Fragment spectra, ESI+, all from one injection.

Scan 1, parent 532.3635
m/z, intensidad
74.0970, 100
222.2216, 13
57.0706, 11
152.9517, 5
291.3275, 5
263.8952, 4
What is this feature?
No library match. Ranked ion formulas (unconfirmed): C31H50NO6+, score 0.28. Small ions: 74.0970 C4H12N+. Eluted at 583 s.

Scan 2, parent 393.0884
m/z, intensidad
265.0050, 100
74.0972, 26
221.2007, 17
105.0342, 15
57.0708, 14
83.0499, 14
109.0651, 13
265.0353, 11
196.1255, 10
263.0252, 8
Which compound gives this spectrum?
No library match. Formula: undetermined. Small ions: 109.0651 C7H9O+. Eluted at 577 s.

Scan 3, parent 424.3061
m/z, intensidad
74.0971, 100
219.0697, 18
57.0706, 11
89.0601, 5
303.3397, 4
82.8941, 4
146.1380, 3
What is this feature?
Ion formula probably C24H42NO5+. Eluted at 567 s.

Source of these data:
Source given for the study: environmental samples
Instrument: Q Exactive
Sample metadata: depth: 125m; setting: shipboard incubation experiment; method: LC-MS/MS positive mode, Q Exactive; material: seawater dissolved organic matter (PPL extract); time: start (T0)
Data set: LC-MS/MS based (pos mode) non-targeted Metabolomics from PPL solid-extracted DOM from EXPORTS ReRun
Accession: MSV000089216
